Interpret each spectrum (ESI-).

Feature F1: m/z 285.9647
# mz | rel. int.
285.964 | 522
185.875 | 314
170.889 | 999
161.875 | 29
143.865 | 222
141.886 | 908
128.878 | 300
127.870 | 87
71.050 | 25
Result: Reads as inorganic or metal-containing ion.

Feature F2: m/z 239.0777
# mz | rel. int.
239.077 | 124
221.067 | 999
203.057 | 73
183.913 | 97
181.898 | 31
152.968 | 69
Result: Tentative formulas, best first: C9H19O3S2- (score 0.09, explains 69%). Losses from the precursor: H2O to 221.067.

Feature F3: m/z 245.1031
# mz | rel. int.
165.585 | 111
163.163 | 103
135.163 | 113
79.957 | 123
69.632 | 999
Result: Best ion formula, uncertain: C11H17O6-. Some main peaks are unassigned, so the spectrum may be mixed.

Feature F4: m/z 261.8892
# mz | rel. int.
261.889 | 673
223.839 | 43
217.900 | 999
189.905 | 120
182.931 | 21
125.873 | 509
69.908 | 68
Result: Reads as inorganic or metal-containing ion.

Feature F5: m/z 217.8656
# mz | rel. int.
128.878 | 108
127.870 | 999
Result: Reads as inorganic or metal-containing ion.

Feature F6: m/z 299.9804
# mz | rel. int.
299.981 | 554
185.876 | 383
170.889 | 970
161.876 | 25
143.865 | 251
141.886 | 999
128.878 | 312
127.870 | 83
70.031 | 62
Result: Reads as inorganic or metal-containing ion.

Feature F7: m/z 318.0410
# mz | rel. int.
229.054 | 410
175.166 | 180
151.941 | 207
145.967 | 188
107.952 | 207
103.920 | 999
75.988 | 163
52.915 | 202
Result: Reads as inorganic or metal-containing ion.

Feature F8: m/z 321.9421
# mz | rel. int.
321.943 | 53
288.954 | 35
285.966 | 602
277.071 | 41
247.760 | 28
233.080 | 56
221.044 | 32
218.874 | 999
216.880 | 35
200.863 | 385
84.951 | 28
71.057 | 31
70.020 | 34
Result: Reads as inorganic or metal-containing ion.

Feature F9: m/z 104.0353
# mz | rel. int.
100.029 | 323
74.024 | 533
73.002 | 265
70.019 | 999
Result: C3H6NO3-; most likely C3H7NO3 as [M-H]-. No structure assigned. Some main peaks are unassigned, so the spectrum may be mixed.

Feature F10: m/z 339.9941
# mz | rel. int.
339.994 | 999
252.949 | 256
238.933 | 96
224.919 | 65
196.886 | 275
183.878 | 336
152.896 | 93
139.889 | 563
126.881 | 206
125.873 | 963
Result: Reads as inorganic or metal-containing ion.

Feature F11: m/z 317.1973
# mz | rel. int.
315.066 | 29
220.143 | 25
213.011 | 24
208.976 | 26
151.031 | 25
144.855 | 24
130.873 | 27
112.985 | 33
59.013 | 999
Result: Best ion formula, uncertain: C16H29O6-.
Annotated peaks: 59.013 C2H3O2-

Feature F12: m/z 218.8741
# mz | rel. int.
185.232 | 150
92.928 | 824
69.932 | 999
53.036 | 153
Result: Reads as inorganic or metal-containing ion.
